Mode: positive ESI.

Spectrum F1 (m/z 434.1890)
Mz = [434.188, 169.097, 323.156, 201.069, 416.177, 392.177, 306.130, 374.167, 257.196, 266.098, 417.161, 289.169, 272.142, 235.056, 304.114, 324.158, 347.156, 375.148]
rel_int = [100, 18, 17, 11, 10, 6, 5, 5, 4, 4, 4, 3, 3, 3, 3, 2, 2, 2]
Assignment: C17H32N5O4S2+; most likely C17H31N5O4S2 as [M+H]+. No structure assigned. This scan alone may not settle the call. RT 57 s.
Annotated peaks: 169.097 = C8H13N2O2+ | 257.196 = C12H25N4O2+ (loss of C5H7NO2S2) | 266.098 = C9H20N3O2S2+ (loss of C8H12N2O2) | 272.142 = C12H22N3O2S+ (loss of C5H10N2O2S) | 289.169 = C12H25N4O2S+ (loss of C5H7NO2S) | 304.114 = C12H22N3O2S2+ (loss of C5H10N2O2) | 306.130 = C12H24N3O2S2+ (loss of C5H8N2O2) | 323.156 = C12H27N4O2S2+ (loss of C5H5NO2) | 347.156 = C14H27N4O2S2+ (loss of C3H5NO2) | 374.167 = C15H28N5O2S2+ (loss of C2H4O2) | 392.177 = C15H30N5O3S2+ (loss of C2H2O) | 416.177 = C17H30N5O3S2+ (loss of H2O) | 417.161 = C17H29N4O4S2+ (loss of NH3) | 434.188 = precursor

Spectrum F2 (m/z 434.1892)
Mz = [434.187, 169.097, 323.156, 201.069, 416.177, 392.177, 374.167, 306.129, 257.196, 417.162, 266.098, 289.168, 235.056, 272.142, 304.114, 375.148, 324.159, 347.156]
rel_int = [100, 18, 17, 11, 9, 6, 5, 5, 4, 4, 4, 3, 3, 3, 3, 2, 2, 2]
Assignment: C17H32N5O4S2+; most likely C17H31N5O4S2 as [M+H]+. No structure assigned. This scan alone may not settle the call. RT 58 s.
Annotated peaks: 169.097 = C8H13N2O2+ | 257.196 = C12H25N4O2+ (loss of C5H7NO2S2) | 266.098 = C9H20N3O2S2+ (loss of C8H12N2O2) | 272.142 = C12H22N3O2S+ (loss of C5H10N2O2S) | 289.168 = C12H25N4O2S+ (loss of C5H7NO2S) | 304.114 = C12H22N3O2S2+ (loss of C5H10N2O2) | 306.129 = C12H24N3O2S2+ (loss of C5H8N2O2) | 323.156 = C12H27N4O2S2+ (loss of C5H5NO2) | 347.156 = C14H27N4O2S2+ (loss of C3H5NO2) | 374.167 = C15H28N5O2S2+ (loss of C2H4O2) | 392.177 = C15H30N5O3S2+ (loss of C2H2O) | 416.177 = C17H30N5O3S2+ (loss of H2O) | 417.162 = C17H29N4O4S2+ (loss of NH3) | 434.187 = precursor

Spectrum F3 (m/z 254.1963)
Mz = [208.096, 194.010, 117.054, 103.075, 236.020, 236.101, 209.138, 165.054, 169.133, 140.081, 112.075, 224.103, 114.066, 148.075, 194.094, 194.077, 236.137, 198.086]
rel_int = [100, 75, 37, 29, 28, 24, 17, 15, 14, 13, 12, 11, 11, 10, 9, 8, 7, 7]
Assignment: Ion formula probably C11H28NO5+. This scan alone may not settle the call. RT 63 s.

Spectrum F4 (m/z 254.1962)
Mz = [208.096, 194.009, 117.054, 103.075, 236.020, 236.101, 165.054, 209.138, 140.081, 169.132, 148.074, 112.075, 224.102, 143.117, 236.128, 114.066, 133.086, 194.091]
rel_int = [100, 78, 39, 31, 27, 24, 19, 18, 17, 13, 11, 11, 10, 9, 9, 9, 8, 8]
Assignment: Ion formula probably C11H28NO5+. This scan alone may not settle the call. RT 64 s.

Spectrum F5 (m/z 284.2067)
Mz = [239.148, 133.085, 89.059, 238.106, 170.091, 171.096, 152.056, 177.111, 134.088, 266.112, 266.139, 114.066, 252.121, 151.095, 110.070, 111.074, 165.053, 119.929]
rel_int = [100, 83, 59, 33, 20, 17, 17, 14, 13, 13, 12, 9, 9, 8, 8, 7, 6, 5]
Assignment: C12H30NO6+; most likely C12H26O6 as [M+NH4]+. No structure assigned. Class: Organooxygen compounds. This scan alone may not settle the call. RT 64 s.
Chance of each structure for C12H26O6 [M+NH4]+: 3,6,9,12,15-Pentaoxaheptadecan-1-ol, CCOCCOCCOCCOCCOCCO 49% | not listed 51%
Annotated peaks: 89.059 = C4H9O2+ (loss of C8H21NO4) | 133.085 = C6H13O3+ (loss of C6H17NO3) | 151.095 = C6H15O4+ (loss of C6H15NO2) | 239.148 = C10H23O6+ (loss of C2H7N)

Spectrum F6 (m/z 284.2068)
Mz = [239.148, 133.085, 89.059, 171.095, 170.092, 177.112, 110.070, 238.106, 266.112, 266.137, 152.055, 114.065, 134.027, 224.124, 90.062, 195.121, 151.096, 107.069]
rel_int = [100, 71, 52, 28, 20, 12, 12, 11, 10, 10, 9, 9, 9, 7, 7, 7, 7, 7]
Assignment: C12H30NO6+; most likely C12H26O6 as [M+NH4]+. No structure assigned. Class: Organooxygen compounds. This scan alone may not settle the call. RT 66 s.
Chance of each structure for C12H26O6 [M+NH4]+: 3,6,9,12,15-Pentaoxaheptadecan-1-ol, CCOCCOCCOCCOCCOCCO 49% | not listed 51%
Annotated peaks: 89.059 = C4H9O2+ (loss of C8H21NO4) | 107.069 = C4H11O3+ (loss of C8H19NO3) | 133.085 = C6H13O3+ (loss of C6H17NO3) | 151.096 = C6H15O4+ (loss of C6H15NO2) | 152.055 = C4H10NO5+ (loss of C8H20O) | 195.121 = C8H19O5+ (loss of C4H11NO) | 239.148 = C10H23O6+ (loss of C2H7N)

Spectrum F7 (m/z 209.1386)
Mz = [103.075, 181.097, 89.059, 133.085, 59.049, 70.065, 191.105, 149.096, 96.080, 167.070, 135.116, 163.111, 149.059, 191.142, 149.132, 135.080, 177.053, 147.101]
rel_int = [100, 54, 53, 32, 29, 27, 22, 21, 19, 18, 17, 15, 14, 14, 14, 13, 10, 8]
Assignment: Low-mass fragments fit 163.111 C11H15O+, 149.132 C11H17+, 149.096 C10H13O+, 147.101 C7H15O3+, 135.080 C9H11O+, 133.085 C6H13O3+, 103.075 C5H11O2+, 96.080 C6H10N+, 89.059 C4H9O2+, 70.065 C4H8N+, 59.049 C3H7O+. No confident formula. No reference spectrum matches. RT 69 s.

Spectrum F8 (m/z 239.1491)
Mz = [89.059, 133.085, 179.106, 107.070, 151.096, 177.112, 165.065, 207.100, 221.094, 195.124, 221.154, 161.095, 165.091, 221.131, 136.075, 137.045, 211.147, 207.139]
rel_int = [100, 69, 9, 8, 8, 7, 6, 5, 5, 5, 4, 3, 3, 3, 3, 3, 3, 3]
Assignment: Tentative formulas, best first: C10H23O6+ 0.55. Top candidate: [M+H]+ of C10H22O6. Assuming C10H23O6+: fragment formulas: 177.112 C8H17O4+, 151.096 C6H15O4+, 133.085 C6H13O3+, 107.070 C4H11O3+, 89.059 C4H9O2+. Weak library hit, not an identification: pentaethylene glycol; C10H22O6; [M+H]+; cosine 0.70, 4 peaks. RT 70 s.

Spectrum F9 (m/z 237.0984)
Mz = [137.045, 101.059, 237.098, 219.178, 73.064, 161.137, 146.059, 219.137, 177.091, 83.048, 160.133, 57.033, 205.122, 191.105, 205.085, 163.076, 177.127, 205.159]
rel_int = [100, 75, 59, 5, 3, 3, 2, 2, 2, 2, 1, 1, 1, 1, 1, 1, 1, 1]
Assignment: [M+H]+ of C10H12N4O3, probably Didanosine, O=c1nc[nH]c2c1ncn2C1CCC(CO)O1. Class: Purine nucleosides. RT 71 s.
Chance of each structure for C10H12N4O3 [M+H]+: Didanosine, O=c1nc[nH]c2c1ncn2C1CCC(CO)O1 71% | CC1OC(n2ncc3c(=O)[nH]cnc32)CC1O 5% | O=c1[nH]ncc2c1ncn2C1CCC(CO)O1 3% | not listed 21%
Annotated peaks: 101.059 = C5H9O2+ from *C1CCC(CO)O1 | 137.045 = C5H5N4O+ from *n1cnc2c(=O)nc[nH]c21 | 237.098 = precursor

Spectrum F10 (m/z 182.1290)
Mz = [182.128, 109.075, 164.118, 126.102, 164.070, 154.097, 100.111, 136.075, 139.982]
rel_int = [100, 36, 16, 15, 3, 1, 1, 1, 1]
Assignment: Ion formula probably C9H16N3O+. The call may need more than this one scan. RT 72 s.
Annotated peaks: 109.075 = C6H9N2+ (loss of C3H7NO) | 126.102 = C6H12N3+ (loss of C3H4O) | 154.097 = C7H12N3O+ (loss of C2H4) | 164.118 = C9H14N3+ (loss of H2O) | 182.128 = precursor

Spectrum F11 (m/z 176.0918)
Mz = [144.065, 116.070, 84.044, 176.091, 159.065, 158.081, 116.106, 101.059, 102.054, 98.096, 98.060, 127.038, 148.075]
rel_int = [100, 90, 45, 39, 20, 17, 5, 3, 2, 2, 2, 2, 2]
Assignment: Tentatively dimethyl 2-aminopentanedioate, COC(=O)CCC(N)C(=O)OC (C7H13NO4, [M+H]+). Class: Carboxylic acids and derivatives. RT 76 s.
Chance of each structure for C7H13NO4 [M+H]+: dimethyl 2-aminopentanedioate, COC(=O)CCC(N)C(=O)OC 69% | not listed 31%
Annotated peaks: 84.044 = C4H6NO+ (loss of C3H8O3) | 116.070 = C5H10NO2+ (loss of C2H4O2) | 144.065 = C6H10NO3+ (loss of CH4O) | 158.081 = C7H12NO3+ (loss of H2O) | 159.065 = C7H11O4+ (loss of NH3) | 176.091 = precursor

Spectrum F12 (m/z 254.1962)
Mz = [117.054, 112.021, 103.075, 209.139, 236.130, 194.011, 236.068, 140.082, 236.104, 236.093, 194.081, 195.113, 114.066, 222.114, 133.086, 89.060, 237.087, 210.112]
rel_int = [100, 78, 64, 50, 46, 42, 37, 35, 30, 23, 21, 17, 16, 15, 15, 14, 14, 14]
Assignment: Ion formula probably C11H28NO5+. This scan alone may not settle the call. RT 77 s.

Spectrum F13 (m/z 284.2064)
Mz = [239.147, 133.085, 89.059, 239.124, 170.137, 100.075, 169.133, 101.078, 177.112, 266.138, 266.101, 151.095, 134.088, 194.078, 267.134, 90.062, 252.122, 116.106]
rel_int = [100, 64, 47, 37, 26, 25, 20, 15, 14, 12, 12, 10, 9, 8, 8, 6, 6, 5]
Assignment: The ion is C12H30NO6+. Class: Organooxygen compounds. This scan alone may not settle the call. RT 79 s.
Annotated peaks: 89.059 = C4H9O2+ (loss of C8H21NO4) | 133.085 = C6H13O3+ (loss of C6H17NO3) | 151.095 = C6H15O4+ (loss of C6H15NO2) | 239.147 = C10H23O6+ (loss of C2H7N)

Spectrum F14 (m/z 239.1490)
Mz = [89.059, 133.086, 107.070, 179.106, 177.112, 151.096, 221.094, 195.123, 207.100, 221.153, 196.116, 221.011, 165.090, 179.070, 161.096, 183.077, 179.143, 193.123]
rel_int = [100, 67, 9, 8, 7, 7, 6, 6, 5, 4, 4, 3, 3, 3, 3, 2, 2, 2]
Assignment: Tentatively pentaethylene glycol, OCCOCCOCCOCCOCCO (C10H22O6, [M+H]+). Class: Organooxygen compounds. RT 81 s.
Chance of each structure for C10H22O6 [M+H]+: pentaethylene glycol, OCCOCCOCCOCCOCCO 59% | not listed 41%
Annotated peaks: 89.059 = C4H9O2+ (loss of C6H14O4) | 107.070 = C4H11O3+ (loss of C6H12O3) | 133.086 = C6H13O3+ (loss of C4H10O3) | 151.096 = C6H15O4+ (loss of C4H8O2) | 177.112 = C8H17O4+ (loss of C2H6O2)

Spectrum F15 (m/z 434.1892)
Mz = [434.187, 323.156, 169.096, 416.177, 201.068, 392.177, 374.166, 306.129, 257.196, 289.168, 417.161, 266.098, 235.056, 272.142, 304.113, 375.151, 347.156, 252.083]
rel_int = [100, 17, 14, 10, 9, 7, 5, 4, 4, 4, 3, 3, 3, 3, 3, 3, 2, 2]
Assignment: Losses from the precursor: NH3 to 417.161, H2O to 416.177, C2H2O to 392.177, C2H4O2 to 374.166. Low-mass fragments fit 169.096 C8H13N2O2+. Tentative formulas, best first: C25H28N3O2S+ 0.46. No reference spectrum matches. RT 81 s.

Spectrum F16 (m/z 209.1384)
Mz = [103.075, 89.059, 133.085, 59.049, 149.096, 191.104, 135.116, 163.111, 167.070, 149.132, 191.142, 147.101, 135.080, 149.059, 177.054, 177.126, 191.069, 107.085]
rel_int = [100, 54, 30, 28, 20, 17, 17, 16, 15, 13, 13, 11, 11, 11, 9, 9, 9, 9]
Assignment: Tentative formulas, best first: C9H21O5+ 0.56. Top candidate: [M+H]+ of C9H20O5. Assuming C9H21O5+: fragment formulas: 147.101 C7H15O3+, 133.085 C6H13O3+, 107.085 C8H11+, 103.075 C5H11O2+, 89.059 C4H9O2+, 59.049 C3H7O+. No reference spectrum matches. RT 82 s.

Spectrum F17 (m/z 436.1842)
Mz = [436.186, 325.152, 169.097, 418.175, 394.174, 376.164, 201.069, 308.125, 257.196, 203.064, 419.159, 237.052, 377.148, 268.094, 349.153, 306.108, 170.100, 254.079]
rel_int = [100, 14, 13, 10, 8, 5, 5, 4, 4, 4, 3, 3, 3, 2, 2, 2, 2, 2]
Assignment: Low-mass fragments fit 169.097 C8H13N2O2+. No confident formula. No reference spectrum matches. RT 87 s.

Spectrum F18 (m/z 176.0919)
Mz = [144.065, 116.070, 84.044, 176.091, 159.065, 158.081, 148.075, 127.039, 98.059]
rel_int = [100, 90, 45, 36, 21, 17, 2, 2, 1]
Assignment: Tentatively dimethyl 2-aminopentanedioate, COC(=O)CCC(N)C(=O)OC (C7H13NO4, [M+H]+). Class: Carboxylic acids and derivatives. RT 89 s.
Chance of each structure for C7H13NO4 [M+H]+: dimethyl 2-aminopentanedioate, COC(=O)CCC(N)C(=O)OC 70% | not listed 30%
Annotated peaks: 84.044 = C4H6NO+ (loss of C3H8O3) | 116.070 = C5H10NO2+ (loss of C2H4O2) | 144.065 = C6H10NO3+ (loss of CH4O) | 158.081 = C7H12NO3+ (loss of H2O) | 159.065 = C7H11O4+ (loss of NH3) | 176.091 = precursor

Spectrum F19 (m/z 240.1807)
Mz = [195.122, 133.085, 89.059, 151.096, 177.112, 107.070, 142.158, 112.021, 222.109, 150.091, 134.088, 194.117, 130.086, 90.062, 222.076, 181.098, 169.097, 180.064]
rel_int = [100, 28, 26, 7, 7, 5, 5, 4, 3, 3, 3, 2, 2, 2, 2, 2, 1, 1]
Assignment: [M+NH4]+ of C10H22O5, probably 3,6,9,12-Tetraoxatetradecan-1-ol, CCOCCOCCOCCOCCO. Class: Organooxygen compounds. RT 90 s.
Chance of each structure for C10H22O5 [M+NH4]+: 3,6,9,12-Tetraoxatetradecan-1-ol, CCOCCOCCOCCOCCO 72% | not listed 28%
Annotated peaks: 89.059 = C4H9O2+ (loss of C6H17NO3) | 107.070 = C4H11O3+ from *OCCOCCO | 151.096 = C6H15O4+ from *OCCOCCOCCO | 177.112 = C8H17O4+ (loss of C2H9NO) | 195.122 = C8H19O5+ (loss of C2H7N)

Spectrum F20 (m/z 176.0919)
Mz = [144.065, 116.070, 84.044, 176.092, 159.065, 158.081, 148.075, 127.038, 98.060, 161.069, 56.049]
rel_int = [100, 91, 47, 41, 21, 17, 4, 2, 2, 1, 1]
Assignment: Tentatively dimethyl 2-aminopentanedioate, COC(=O)CCC(N)C(=O)OC (C7H13NO4, [M+H]+). Class: Carboxylic acids and derivatives. RT 91 s.
Chance of each structure for C7H13NO4 [M+H]+: dimethyl 2-aminopentanedioate, COC(=O)CCC(N)C(=O)OC 70% | not listed 30%
Annotated peaks: 84.044 = C4H6NO+ (loss of C3H8O3) | 116.070 = C5H10NO2+ (loss of C2H4O2) | 144.065 = C6H10NO3+ (loss of CH4O) | 158.081 = C7H12NO3+ (loss of H2O) | 159.065 = C7H11O4+ (loss of NH3) | 176.092 = precursor

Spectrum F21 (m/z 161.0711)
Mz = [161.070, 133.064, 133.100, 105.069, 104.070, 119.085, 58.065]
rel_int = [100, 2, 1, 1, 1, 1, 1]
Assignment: Ion formula probably C9H9N2O+. The call may need more than this one scan. RT 91 s.

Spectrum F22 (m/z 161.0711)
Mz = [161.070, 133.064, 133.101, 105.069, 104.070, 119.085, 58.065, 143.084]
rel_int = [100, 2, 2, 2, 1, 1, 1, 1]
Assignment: Ion formula probably C9H9N2O+. This ion alone may not settle the call. RT 93 s.

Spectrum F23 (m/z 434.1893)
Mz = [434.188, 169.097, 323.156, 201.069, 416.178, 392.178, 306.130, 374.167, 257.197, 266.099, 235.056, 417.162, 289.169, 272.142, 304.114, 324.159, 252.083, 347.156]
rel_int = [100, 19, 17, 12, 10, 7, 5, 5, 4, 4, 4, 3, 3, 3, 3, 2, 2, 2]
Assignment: Losses from the precursor: H2O to 416.178, C2H2O to 392.178, C2H4O2 to 374.167. Tentative formulas, best first: C25H28N3O2S+ 0.60; C19H29N3NaO7+ 0.40. Top candidate: [M+H]+ of C25H27N3O2S. Assuming C25H28N3O2S+: assigned ions: 417.162 C25H25N2O2S+, 416.178 C25H26N3OS+, 392.178 C23H26N3OS+, 374.167 C23H24N3S+, 347.156 C22H23N2S+, 323.156 C20H23N2S+, 306.130 C20H20NS+, 304.114 C20H18NS+, 289.169 C20H21N2+, 266.099 C17H16NS+, 252.083 C16H14NS+, 235.056 C16H11S+, 169.097 C8H13N2O2+. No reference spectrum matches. RT 94 s.

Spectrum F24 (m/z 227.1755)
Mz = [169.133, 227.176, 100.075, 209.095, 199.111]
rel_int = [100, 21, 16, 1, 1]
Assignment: C12H23N2O2+; most likely C12H22N2O2 as [M+H]+. No structure assigned. RT 94 s.
Annotated peaks: 100.075 = C5H10NO+ (loss of C7H13NO) | 169.133 = C9H17N2O+ (loss of C3H6O) | 227.176 = precursor

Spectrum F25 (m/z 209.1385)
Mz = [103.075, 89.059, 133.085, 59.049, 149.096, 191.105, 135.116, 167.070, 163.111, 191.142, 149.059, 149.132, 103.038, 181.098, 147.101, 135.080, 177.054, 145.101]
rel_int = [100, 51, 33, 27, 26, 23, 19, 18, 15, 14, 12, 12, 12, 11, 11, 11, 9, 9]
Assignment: Low-mass fragments fit 163.111 C11H15O+, 149.132 C11H17+, 147.101 C7H15O3+, 135.080 C9H11O+, 133.085 C6H13O3+, 103.075 C5H11O2+, 89.059 C4H9O2+, 59.049 C3H7O+. Tentative formulas, best first: C9H21O5+ 0.38. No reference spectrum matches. RT 94 s.

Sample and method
Source given for the study: environmental samples
Instrument: LTQ Orbitrap Elite
Material: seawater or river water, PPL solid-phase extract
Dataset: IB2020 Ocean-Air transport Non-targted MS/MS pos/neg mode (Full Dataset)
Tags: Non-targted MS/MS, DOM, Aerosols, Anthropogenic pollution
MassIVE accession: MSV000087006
